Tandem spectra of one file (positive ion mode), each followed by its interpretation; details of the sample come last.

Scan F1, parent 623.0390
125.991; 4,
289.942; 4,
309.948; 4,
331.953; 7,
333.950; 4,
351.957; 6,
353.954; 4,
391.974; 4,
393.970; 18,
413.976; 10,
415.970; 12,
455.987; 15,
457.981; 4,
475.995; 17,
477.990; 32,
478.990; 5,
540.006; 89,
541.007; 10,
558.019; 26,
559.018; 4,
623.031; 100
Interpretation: Reads as inorganic or metal-containing ion. This scan alone may not settle the call. tR 97 s.

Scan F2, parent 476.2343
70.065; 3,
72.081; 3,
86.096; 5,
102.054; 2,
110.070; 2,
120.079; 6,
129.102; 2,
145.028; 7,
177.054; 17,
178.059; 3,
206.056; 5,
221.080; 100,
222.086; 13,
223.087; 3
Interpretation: Best ion formula, uncertain: C25H34NO8+. This scan alone may not settle the call. tR 183 s.
Assigned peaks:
- 221.080 C12H13O4+
- 177.054 C10H9O3+
- 145.028 C9H5O2+
- 120.079 C8H10N+
- 86.096 C5H12N+

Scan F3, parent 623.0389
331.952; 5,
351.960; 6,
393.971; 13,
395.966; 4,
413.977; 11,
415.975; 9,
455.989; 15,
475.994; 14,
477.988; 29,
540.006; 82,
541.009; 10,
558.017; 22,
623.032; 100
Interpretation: Reads as inorganic or metal-containing ion. This scan alone may not settle the call. tR 159 s.

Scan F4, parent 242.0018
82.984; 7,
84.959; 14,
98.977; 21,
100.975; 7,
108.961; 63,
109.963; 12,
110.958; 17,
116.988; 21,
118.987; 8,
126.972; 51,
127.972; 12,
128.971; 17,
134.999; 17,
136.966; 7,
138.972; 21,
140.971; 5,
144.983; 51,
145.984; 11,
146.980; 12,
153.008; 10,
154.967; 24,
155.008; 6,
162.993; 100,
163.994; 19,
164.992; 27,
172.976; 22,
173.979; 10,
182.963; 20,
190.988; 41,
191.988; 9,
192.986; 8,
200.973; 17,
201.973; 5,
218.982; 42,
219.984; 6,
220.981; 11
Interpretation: Reads as inorganic or metal-containing ion. tR 12 s.

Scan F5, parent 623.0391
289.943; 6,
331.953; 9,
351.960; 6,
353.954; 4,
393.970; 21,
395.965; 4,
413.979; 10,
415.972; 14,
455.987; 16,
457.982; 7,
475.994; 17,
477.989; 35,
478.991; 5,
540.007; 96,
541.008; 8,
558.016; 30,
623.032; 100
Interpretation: Reads as inorganic or metal-containing ion. This scan alone may not settle the call. tR 66 s.

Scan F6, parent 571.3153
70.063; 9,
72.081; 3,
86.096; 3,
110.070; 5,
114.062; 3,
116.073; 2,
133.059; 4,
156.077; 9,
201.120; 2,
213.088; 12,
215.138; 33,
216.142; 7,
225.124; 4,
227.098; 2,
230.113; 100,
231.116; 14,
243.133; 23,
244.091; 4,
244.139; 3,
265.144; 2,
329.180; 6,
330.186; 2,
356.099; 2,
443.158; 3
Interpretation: Likely formula C25H42N6O9 ([M+H]+, ion C25H43N6O9+). This scan alone may not settle the call. tR 156 s.
Possible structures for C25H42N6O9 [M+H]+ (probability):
- CCC(C)C(NC(=O)C(N)CCC(=O)O)C(=O)NC(C(=O)N1CCCC1C(=O)NC(CC(N)=O)C(=O)O)C(C)C (0.44)
- something else (0.56)
Assigned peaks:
- 230.113 C9H16N3O4+
- 215.138 C10H19N2O3+
- 110.070 C5H8N3+
- 70.063 C4H8N+

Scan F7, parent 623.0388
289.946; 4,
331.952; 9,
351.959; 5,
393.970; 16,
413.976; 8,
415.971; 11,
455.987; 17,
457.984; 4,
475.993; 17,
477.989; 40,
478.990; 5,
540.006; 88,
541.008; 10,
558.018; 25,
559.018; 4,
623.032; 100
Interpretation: Reads as inorganic or metal-containing ion. This scan alone may not settle the call. tR 36 s.

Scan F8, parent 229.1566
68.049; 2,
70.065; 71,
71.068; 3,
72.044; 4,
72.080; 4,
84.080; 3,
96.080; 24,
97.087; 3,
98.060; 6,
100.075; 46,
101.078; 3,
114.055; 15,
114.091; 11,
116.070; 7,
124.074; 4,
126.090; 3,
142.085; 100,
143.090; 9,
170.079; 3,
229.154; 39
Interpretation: Tentatively Tmap, CC(C(=O)N1CCCC1C(=O)[O-])[N+](C)(C)C (C11H21N2O3, [M]+). tR 15 s.
Possible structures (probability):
- Tmap, CC(C(=O)N1CCCC1C(=O)[O-])[N+](C)(C)C as [M]+ (0.64)
- C[N+](C)(C)CCC(=O)N1CCCC1C(=O)O as [M]+ (in silico) (0.03)
- something else (0.33)
Assigned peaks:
- 229.154 C11H21N2O3+ (precursor)
- 142.085 C7H12NO2+ (loss of C4H9NO)
- 116.070 C5H10NO2+
- 114.091 C6H12NO+
- 114.055 C5H8NO2+
- 100.075 C5H10NO+
- 98.060 C5H8NO+
- 96.080 C6H10N+
- 70.065 C4H8N+

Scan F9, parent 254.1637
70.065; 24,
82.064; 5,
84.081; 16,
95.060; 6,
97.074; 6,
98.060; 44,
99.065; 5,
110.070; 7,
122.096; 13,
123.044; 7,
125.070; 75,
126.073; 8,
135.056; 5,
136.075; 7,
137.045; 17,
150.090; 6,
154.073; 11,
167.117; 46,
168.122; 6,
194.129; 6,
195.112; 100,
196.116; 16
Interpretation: Tentatively Verpacamide A, NC(N)=NCCCC1NC(=O)C2CCCN2C1=O or a related isomer (C11H19N5O2, [M+H]+). tR 25 s.
Possible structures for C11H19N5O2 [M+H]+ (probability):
- Verpacamide A, NC(N)=NCCCC1NC(=O)C2CCCN2C1=O (0.65)
- something else (0.35)
Assigned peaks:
- 195.112 C10H15N2O2+ (loss of CH5N3)
- 194.129 C10H16N3O+ (loss of CH4N2O)
- 167.117 C9H15N2O+ (loss of C2H5N3O)
- 150.090 C9H12NO+
- 137.045 C5H5N4O+
- 136.075 C8H10NO+
- 135.056 C7H7N2O+
- 125.070 C6H9N2O+
- 123.044 C7H7O2+
- 122.096 C8H12N+
- 110.070 C5H8N3+
- 98.060 C5H8NO+
- 97.074 C5H9N2+
- 95.060 C5H7N2+
- 84.081 C5H10N+
- 82.064 C5H8N+
- 70.065 C4H8N+

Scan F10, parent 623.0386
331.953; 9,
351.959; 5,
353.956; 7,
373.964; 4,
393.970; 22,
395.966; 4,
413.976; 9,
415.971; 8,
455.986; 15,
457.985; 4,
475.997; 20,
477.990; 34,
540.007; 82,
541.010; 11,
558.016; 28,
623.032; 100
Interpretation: Reads as inorganic or metal-containing ion. This scan alone may not settle the call. tR 128 s.

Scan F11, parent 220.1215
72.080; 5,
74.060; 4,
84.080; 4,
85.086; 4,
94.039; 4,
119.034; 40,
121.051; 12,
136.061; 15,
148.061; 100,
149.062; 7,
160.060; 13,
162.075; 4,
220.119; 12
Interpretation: Tentatively Zeatin, CC(=CCNc1nc[nH]c2ncnc1-2)CO (C10H13N5O, [M+H]+). tR 21 s.
Possible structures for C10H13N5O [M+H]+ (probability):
- Zeatin, CC(=CCNc1nc[nH]c2ncnc1-2)CO (0.57)
- 3-ethyl-1-(7H-purin-6-yl)azetidin-3-ol, CCC1(O)CN(c2ncnc3nc[nH]c23)C1 (0.09)
- something else (0.34)
Assigned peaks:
- 220.119 C10H14N5O+ (precursor)
- 162.075 C7H8N5+ (loss of C3H6O)
- 160.060 C7H6N5+ (loss of C3H8O)
- 148.061 C6H6N5+ (loss of C4H8O)
- 136.061 C5H6N5+ (loss of C5H8O)
- 121.051 C5H5N4+ (loss of C5H9NO)
- 119.034 C5H3N4+
- 94.039 C4H4N3+
- 72.080 C4H10N+

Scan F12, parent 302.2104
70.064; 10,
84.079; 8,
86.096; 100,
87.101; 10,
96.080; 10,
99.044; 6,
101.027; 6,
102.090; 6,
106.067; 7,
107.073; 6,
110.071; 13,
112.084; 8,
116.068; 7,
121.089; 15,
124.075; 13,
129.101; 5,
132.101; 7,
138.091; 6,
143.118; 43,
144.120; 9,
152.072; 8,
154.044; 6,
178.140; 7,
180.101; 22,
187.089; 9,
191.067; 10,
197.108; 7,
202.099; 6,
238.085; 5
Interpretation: Likely formula C14H27N3O4 ([M+H]+, ion C14H28N3O4+). This scan alone may not settle the call. tR 181 s.
Assigned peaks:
- 143.118 C7H15N2O+
- 138.091 C8H12NO+
- 132.101 C6H14NO2+
- 129.101 C6H13N2O+
- 124.075 C7H10NO+
- 116.068 C5H10NO2+
- 110.071 C5H8N3+
- 102.090 C5H12NO+
- 99.044 C5H7O2+
- 96.080 C6H10N+
- 86.096 C5H12N+
- 84.079 C5H10N+
- 70.064 C4H8N+

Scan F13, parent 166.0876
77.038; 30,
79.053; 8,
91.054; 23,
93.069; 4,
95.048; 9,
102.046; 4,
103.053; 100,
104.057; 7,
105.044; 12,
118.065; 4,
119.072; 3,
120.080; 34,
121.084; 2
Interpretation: Tentatively Phenylalanine, NC(Cc1ccccc1)C(=O)O (C9H11NO2, [M+H]+). tR 32 s.
Possible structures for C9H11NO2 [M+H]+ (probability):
- Phenylalanine, NC(Cc1ccccc1)C(=O)O (0.67)
- something else (0.33)
Assigned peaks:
- 120.080 C8H10N+ (loss of CH2O2)
- 118.065 C8H8N+ (loss of CH4O2)
- 103.053 C8H7+ (loss of CH5NO2)
- 95.048 C6H7O+ (loss of C3H5NO)
- 93.069 C7H9+ (loss of C2H3NO2)
- 91.054 C7H7+ (loss of C2H5NO2)
- 79.053 C6H7+ (loss of C3H5NO2)
- 77.038 C6H5+ (loss of C3H7NO2)

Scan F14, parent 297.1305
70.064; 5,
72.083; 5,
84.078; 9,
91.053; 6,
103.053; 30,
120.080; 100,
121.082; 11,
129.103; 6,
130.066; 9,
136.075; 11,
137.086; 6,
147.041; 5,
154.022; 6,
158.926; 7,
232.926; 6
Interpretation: Tentatively H-Phe-Met-OH, CSCCC(NC(=O)C(N)Cc1ccccc1)C(=O)O or a related isomer (C14H20N2O3S, [M+H]+). This scan alone may not settle the call. tR 152 s.
Possible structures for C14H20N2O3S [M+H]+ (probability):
- H-Phe-Met-OH, CSCCC(NC(=O)C(N)Cc1ccccc1)C(=O)O (0.52)
- something else (0.48)
Assigned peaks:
- 136.075 C8H10NO+
- 129.103 C6H13N2O+
- 120.080 C8H10N+
- 103.053 C8H7+
- 91.053 C7H7+
- 70.064 C4H8N+

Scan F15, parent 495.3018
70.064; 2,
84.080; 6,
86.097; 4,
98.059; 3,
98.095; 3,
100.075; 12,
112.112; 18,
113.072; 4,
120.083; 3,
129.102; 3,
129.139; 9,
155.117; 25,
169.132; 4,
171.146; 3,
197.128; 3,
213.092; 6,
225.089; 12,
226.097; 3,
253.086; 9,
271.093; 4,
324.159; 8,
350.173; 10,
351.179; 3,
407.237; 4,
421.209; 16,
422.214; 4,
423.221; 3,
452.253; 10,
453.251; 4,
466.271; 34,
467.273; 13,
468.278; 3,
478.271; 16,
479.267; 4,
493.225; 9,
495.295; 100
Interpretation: Likely formula C28H38N4O4 ([M+H]+, ion C28H39N4O4+). This scan alone may not settle the call. tR 170 s.
Possible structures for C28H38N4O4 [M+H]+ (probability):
- O=C1CC2NCCCNCCCCN(CCCN1)C(=O)CCc1ccc(O)c(c1)Oc1ccc2cc1 (in silico) (0.15)
- something else (0.85)
Assigned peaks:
- 495.295 C28H39N4O4+ (precursor)
- 479.267 C27H35N4O4+ (loss of CH4)
- 478.271 C28H36N3O4+ (loss of NH3)
- 466.271 C27H36N3O4+ (loss of CH3N)
- 453.251 C25H33N4O4+ (loss of C3H6)
- 452.253 C26H34N3O4+ (loss of C2H5N)
- 423.221 C25H31N2O4+ (loss of C3H8N2)
- 421.209 C25H29N2O4+ (loss of C3H10N2)
- 350.173 C22H24NO3+
- 324.159 C20H22NO3+
- 253.086 C16H13O3+
- 226.097 C13H12N3O+
- 225.089 C15H13O2+
- 213.092 C14H13O2+
- 197.128 C10H17N2O2+
- 171.146 C9H19N2O+
- 169.132 C9H17N2O+
- 155.117 C8H15N2O+
- 129.139 C7H17N2+
- 129.102 C6H13N2O+
- 113.072 C5H9N2O+
- 112.112 C7H14N+
- 100.075 C5H10NO+
- 98.095 C6H12N+
- 98.059 C5H8NO+
- 86.097 C5H12N+
- 84.080 C5H10N+
- 70.064 C4H8N+

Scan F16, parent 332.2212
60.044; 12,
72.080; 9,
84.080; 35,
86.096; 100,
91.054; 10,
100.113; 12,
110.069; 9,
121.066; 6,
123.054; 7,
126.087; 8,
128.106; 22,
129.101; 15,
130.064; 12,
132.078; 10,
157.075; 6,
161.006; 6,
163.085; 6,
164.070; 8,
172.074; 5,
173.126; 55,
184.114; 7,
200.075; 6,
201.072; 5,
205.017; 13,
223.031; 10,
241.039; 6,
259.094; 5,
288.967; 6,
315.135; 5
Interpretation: Likely formula C15H29N3O5 ([M+H]+, ion C15H30N3O5+). This scan alone may not settle the call. tR 178 s.
Possible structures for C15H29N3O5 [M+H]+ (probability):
- Ser-Ile-Ile, CCC(C)C(NC(=O)C(NC(=O)C(N)CO)C(C)CC)C(=O)O (0.13)
- Ser-Ile-Leu, CCC(C)C(NC(=O)C(N)CO)C(=O)NC(CC(C)C)C(=O)O (0.08)
- Ser-Leu-Leu, CC(C)CC(NC(=O)C(CC(C)C)NC(=O)C(N)CO)C(=O)O (0.03)
- Ser-Leu-Ile, CCC(C)C(NC(=O)C(CC(C)C)NC(=O)C(N)CO)C(=O)O (0.03)
- something else (0.73)
Assigned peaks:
- 173.126 C8H17N2O2+
- 172.074 C11H10NO+
- 164.070 C9H10NO2+
- 163.085 C9H11N2O+
- 157.075 C10H9N2+
- 130.064 C9H8N+
- 129.101 C6H13N2O+
- 128.106 C7H14NO+
- 123.054 C6H7N2O+
- 121.066 C8H9O+
- 110.069 C5H8N3+
- 100.113 C6H14N+
- 91.054 C7H7+
- 86.096 C5H12N+
- 84.080 C5H10N+
- 72.080 C4H10N+
- 60.044 C2H6NO+

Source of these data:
Species: Homo sapiens
Instrument: maXis
Study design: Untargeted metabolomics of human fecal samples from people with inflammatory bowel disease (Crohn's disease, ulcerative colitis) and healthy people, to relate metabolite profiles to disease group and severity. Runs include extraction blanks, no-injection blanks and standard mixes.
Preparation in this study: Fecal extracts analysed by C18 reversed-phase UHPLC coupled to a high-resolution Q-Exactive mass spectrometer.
Material: feces
Project: IBD Severity Part 2 Human Samples
Keywords: Human, IBD, Fecal, Serum
